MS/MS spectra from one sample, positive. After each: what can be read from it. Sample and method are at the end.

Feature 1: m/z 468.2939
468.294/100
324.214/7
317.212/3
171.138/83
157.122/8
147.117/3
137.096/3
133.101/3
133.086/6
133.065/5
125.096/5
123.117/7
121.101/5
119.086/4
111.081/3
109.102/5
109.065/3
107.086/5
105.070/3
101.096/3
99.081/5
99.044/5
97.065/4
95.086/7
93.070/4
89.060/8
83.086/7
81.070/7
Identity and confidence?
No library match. Candidate ion formulas, none certain: C25H42NO7+, score 0.38. By mass alone: 123.117 C9H15+, 121.101 C9H13+, 119.086 C9H11+, 109.102 C8H13+, 107.086 C8H11+, 99.081 C6H11O+, 99.044 C5H7O2+, 95.086 C7H11+, 89.060 C4H9O2+, 83.086 C6H11+, 81.070 C6H9+. tR 275 s.

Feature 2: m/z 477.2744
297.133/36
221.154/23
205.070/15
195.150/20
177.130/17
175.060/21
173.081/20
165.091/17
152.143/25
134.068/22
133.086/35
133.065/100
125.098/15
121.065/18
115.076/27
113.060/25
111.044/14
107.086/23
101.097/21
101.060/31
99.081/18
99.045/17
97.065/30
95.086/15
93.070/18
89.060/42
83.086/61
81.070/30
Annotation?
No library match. Formula: undetermined. By mass alone: 152.143 C10H18N+, 111.044 C6H7O2+, 107.086 C8H11+, 101.097 C6H13O+, 101.060 C5H9O2+, 99.081 C6H11O+, 99.045 C5H7O2+, 97.065 C6H9O+, 95.086 C7H11+, 93.070 C7H9+, 89.060 C4H9O2+, 83.086 C6H11+, 81.070 C6H9+. Commonly read as 89.060 (polyethylene glycol unit), though other structures fit. tR 278 s.

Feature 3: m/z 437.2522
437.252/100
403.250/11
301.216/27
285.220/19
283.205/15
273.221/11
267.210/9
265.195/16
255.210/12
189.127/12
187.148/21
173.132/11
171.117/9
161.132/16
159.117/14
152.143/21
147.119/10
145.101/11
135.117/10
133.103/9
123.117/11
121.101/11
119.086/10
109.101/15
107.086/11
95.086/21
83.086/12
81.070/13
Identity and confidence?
Best ion formula, uncertain: C24H37O7+. Estimated probability 0.86. tR 279 s.
Peak assignments: 81.070 = C6H9+; 83.086 = C6H11+; 95.086 = C7H11+; 107.086 = C8H11+; 109.101 = C8H13+; 119.086 = C9H11+; 121.101 = C9H13+; 123.117 = C9H15+; 135.117 = C10H15+; 145.101 = C11H13+; 159.117 = C12H15+; 161.132 = C12H17+; 171.117 = C13H15+; 173.132 = C13H17+; 187.148 = C14H19+; 189.127 = C13H17O+; 255.210 = C19H27+; 267.210 = C20H27+; 273.221 = C19H29O+; 283.205 = C20H27O+; 285.220 = C20H29O+; 301.216 = C20H29O2+; 437.252 = C24H37O7+ (precursor)

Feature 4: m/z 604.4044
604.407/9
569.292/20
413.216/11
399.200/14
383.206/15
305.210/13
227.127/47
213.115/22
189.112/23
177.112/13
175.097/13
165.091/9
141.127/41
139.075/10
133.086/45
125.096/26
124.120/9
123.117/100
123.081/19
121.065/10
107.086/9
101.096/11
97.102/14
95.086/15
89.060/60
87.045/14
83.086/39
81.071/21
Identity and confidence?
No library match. Candidate ion formulas, none certain: C31H58NO10+, score 0.55. Under C31H58NO10+: main product ions: 305.210 C19H29O3+, 227.127 C12H19O4+, 189.112 C9H17O4+, 177.112 C8H17O4+, 175.097 C8H15O4+, 165.091 C10H13O2+, 141.127 C9H17O+, 139.075 C8H11O2+, 125.096 C8H13O+, 123.117 C9H15+, 123.081 C8H11O+, 121.065 C8H9O+, 107.086 C8H11+, 101.096 C6H13O+, 97.102 C7H13+, 95.086 C7H11+, 89.060 C4H9O2+, 87.045 C4H7O2+, 83.086 C6H11+, 81.071 C6H9+. tR 279 s.

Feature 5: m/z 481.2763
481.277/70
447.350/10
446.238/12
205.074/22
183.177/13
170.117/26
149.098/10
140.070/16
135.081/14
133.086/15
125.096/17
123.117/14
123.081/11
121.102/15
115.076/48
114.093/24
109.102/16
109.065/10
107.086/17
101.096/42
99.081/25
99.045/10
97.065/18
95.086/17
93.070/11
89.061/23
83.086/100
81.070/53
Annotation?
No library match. Formula: undetermined. Mass differences fit H2O + NH3 to 446.238. By mass alone: 123.117 C9H15+, 121.102 C9H13+, 115.076 C6H11O2+, 109.102 C8H13+, 107.086 C8H11+, 101.096 C6H13O+, 99.081 C6H11O+, 99.045 C5H7O2+, 97.065 C6H9O+, 95.086 C7H11+, 93.070 C7H9+, 83.086 C6H11+, 81.070 C6H9+. tR 280 s.

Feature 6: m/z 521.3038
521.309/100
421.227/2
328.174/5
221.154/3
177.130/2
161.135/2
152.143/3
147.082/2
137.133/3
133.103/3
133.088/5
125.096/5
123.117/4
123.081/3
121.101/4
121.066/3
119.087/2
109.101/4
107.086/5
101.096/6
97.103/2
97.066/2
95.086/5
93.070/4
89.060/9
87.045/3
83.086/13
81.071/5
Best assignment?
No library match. Formula: undetermined. By mass alone: 152.143 C10H18N+, 137.133 C10H17+, 123.117 C9H15+, 121.101 C9H13+, 109.101 C8H13+, 107.086 C8H11+, 101.096 C6H13O+, 95.086 C7H11+, 93.070 C7H9+, 89.060 C4H9O2+, 83.086 C6H11+. Commonly read as 89.060 (polyethylene glycol unit), though other structures fit. tR 281 s.

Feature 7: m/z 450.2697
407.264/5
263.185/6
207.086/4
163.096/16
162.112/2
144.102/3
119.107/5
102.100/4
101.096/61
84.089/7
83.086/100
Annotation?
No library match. Candidate ion formulas, none certain: C21H40NO9+, score 0.75. The first would be C21H36O9 as [M+NH4]+. Under C21H40NO9+: peaks explained: 407.264 C20H39O8+, 263.185 C13H27O5+, 163.096 C7H15O4+, 119.107 C6H15O2+, 101.096 C6H13O+, 83.086 C6H11+. tR 282 s.

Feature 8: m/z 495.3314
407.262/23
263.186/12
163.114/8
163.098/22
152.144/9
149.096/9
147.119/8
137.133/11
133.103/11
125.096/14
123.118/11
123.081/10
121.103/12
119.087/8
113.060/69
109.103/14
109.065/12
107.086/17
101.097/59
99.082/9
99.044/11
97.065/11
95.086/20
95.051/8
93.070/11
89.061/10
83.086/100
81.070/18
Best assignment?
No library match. Formula: undetermined. By mass alone: 152.144 C10H18N+, 137.133 C10H17+, 125.096 C8H13O+, 113.060 C6H9O2+, 109.065 C7H9O+, 107.086 C8H11+, 101.097 C6H13O+, 99.044 C5H7O2+, 97.065 C6H9O+, 95.086 C7H11+, 93.070 C7H9+, 83.086 C6H11+, 81.070 C6H9+. tR 283 s.

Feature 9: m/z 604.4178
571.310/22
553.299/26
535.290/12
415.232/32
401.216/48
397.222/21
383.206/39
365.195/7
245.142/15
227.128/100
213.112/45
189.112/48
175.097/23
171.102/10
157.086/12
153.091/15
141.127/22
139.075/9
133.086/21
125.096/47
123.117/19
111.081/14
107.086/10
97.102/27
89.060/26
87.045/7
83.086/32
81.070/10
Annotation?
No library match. Candidate ion formulas, none certain: C33H59NNaO7+, score 0.13. By mass alone: 123.117 C9H15+, 107.086 C8H11+, 97.102 C7H13+, 89.060 C4H9O2+, 87.045 C4H7O2+, 83.086 C6H11+, 81.070 C6H9+. Commonly read as 89.060 (polyethylene glycol unit), though other structures fit. tR 284 s.

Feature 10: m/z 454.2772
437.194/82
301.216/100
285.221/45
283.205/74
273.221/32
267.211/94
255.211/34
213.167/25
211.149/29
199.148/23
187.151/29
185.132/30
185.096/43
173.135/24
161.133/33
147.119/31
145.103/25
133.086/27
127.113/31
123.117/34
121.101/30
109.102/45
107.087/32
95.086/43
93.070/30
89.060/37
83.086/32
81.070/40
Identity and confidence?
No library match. Formula: undetermined. By mass alone: 161.133 C12H17+, 123.117 C9H15+, 121.101 C9H13+, 109.102 C8H13+, 95.086 C7H11+, 93.070 C7H9+, 89.060 C4H9O2+, 83.086 C6H11+, 81.070 C6H9+. Commonly read as 89.060 (polyethylene glycol unit), though other structures fit. tR 285 s.

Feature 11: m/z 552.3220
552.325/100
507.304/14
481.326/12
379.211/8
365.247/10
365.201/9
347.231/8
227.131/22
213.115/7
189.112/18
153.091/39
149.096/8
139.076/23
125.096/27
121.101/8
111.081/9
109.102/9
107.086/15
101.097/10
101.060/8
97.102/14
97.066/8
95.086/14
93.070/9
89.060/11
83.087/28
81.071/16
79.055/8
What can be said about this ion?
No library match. Formula: undetermined. By mass alone: 149.096 C10H13O+, 121.101 C9H13+, 111.081 C7H11O+, 109.102 C8H13+, 107.086 C8H11+, 101.097 C6H13O+, 101.060 C5H9O2+, 97.102 C7H13+, 95.086 C7H11+, 93.070 C7H9+, 89.060 C4H9O2+, 79.055 C6H7+. Commonly read as 89.060 (polyethylene glycol unit), though other structures fit. tR 285 s.

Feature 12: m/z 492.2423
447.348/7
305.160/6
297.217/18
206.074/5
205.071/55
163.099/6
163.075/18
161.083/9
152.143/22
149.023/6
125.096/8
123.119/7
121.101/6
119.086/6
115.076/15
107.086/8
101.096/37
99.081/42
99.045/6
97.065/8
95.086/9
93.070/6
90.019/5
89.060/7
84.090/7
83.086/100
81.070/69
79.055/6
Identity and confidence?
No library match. Formula: undetermined. By mass alone: 152.143 C10H18N+, 125.096 C8H13O+, 121.101 C9H13+, 119.086 C9H11+, 115.076 C6H11O2+, 107.086 C8H11+, 101.096 C6H13O+, 99.081 C6H11O+, 99.045 C5H7O2+, 97.065 C6H9O+, 95.086 C7H11+, 93.070 C7H9+, 89.060 C4H9O2+, 83.086 C6H11+, 81.070 C6H9+, 79.055 C6H7+. tR 291 s.

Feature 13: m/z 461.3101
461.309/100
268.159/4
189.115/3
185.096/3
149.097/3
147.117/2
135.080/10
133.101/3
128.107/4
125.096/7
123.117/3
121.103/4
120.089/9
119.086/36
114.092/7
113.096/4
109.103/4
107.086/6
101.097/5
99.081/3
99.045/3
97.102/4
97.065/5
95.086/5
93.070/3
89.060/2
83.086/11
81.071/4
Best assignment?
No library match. Formula: undetermined. By mass alone: 149.097 C10H13O+, 147.117 C11H15+, 128.107 C7H14NO+, 123.117 C9H15+, 119.086 C9H11+, 114.092 C6H12NO+, 113.096 C7H13O+, 107.086 C8H11+, 101.097 C6H13O+, 99.081 C6H11O+, 99.045 C5H7O2+, 97.102 C7H13+, 97.065 C6H9O+, 95.086 C7H11+, 93.070 C7H9+, 89.060 C4H9O2+, 83.086 C6H11+, 81.071 C6H9+. tR 291 s.

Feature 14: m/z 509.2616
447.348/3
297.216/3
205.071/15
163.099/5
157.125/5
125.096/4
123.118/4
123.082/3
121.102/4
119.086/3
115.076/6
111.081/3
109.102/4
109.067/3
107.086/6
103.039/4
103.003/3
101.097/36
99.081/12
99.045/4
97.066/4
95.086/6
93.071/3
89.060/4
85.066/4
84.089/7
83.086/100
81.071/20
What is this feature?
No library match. Candidate ion formulas, none certain: C23H41O12+, score 0.11. By mass alone: 115.076 C6H11O2+, 107.086 C8H11+, 101.097 C6H13O+, 99.081 C6H11O+, 95.086 C7H11+, 83.086 C6H11+, 81.071 C6H9+. tR 292 s.

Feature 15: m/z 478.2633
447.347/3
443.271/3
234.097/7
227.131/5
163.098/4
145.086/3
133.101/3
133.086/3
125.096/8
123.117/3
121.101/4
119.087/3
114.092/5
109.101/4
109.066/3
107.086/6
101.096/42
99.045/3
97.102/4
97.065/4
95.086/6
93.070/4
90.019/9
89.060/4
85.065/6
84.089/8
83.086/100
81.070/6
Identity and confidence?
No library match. Candidate ion formulas, none certain: C22H40NO10+, score 0.44. By mass alone: 114.092 C6H12NO+, 107.086 C8H11+, 101.096 C6H13O+, 95.086 C7H11+, 85.065 C5H9O+, 83.086 C6H11+, 81.070 C6H9+. tR 295 s.

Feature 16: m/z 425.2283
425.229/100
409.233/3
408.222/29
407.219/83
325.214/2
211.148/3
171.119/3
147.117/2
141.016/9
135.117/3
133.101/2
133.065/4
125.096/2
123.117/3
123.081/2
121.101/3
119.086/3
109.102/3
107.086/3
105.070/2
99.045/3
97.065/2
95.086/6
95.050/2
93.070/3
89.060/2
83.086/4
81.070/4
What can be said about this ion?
Best ion formula, uncertain: C24H34NaO5+. This ion alone may not settle the call. Estimated probability 0.66. tR 297 s.
Peak assignments: 81.070 = C6H9+; 83.086 = C6H11+; 95.086 = C7H11+; 99.045 = C5H7O2+; 133.065 = C9H9O+; 141.016 = C4H6NaO4+; 407.219 = C24H32NaO4+ (H2O lost); 425.229 = C24H34NaO5+ (precursor)

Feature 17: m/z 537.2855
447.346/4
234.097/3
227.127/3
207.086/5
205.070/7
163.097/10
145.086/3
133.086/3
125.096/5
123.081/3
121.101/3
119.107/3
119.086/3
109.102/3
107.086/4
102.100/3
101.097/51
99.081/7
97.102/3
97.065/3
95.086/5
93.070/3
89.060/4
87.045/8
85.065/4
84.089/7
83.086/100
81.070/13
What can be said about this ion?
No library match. Candidate ion formulas, none certain: C32H41O7+, score 0.55. Under C32H41O7+: main product ions: 207.086 C8H15O6+, 205.070 C8H13O6+, 163.097 C7H15O4+, 125.096 C8H13O+, 107.086 C8H11+, 101.097 C6H13O+, 99.081 C6H11O+, 95.086 C7H11+, 87.045 C4H7O2+, 83.086 C6H11+, 81.070 C6H9+. tR 298 s.

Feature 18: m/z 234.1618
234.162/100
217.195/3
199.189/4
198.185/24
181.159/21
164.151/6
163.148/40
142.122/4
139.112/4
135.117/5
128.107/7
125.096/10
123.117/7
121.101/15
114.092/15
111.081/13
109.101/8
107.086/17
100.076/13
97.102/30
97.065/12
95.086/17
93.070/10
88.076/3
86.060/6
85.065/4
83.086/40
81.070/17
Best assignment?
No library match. Formula: undetermined. Mass differences fit HCl to 198.185. By mass alone: 163.148 C12H19+, 135.117 C10H15+, 123.117 C9H15+, 121.101 C9H13+, 114.092 C6H12NO+, 111.081 C7H11O+, 109.101 C8H13+, 107.086 C8H11+, 100.076 C5H10NO+, 97.102 C7H13+, 97.065 C6H9O+, 95.086 C7H11+, 93.070 C7H9+, 88.076 C4H10NO+, 86.060 C4H8NO+, 85.065 C5H9O+, 83.086 C6H11+, 81.070 C6H9+. tR 298 s.

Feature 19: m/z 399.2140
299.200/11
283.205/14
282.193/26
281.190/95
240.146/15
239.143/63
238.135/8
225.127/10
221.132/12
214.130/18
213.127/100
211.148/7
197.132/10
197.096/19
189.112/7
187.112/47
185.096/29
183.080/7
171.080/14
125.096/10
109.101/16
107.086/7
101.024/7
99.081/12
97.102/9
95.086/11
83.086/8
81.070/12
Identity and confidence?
Likely formula C24H30O5 ([M+H]+, ion C24H31O5+). Estimated probability 0.81. tR 306 s.
Peak assignments: 81.070 = C6H9+; 83.086 = C6H11+; 95.086 = C7H11+; 97.102 = C7H13+; 99.081 = C6H11O+; 101.024 = C4H5O3+; 107.086 = C8H11+; 109.101 = C8H13+; 125.096 = C8H13O+; 171.080 = C12H11O+; 183.080 = C13H11O+; 185.096 = C13H13O+; 187.112 = C13H15O+; 189.112 = C9H17O4+; 197.096 = C14H13O+; 197.132 = C15H17+; 211.148 = C16H19+; 213.127 = C15H17O+; 221.132 = C17H17+; 225.127 = C16H17O+; 239.143 = C17H19O+; 281.190 = C20H25O+; 283.205 = C20H27O+; 299.200 = C20H27O2+

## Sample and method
Source given for the study: environmental samples
MS platform: Q Exactive
Study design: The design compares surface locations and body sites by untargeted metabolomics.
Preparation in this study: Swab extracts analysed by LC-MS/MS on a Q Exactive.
Area: back
Material: car surface swab
Project: MS Human habitat Group 3
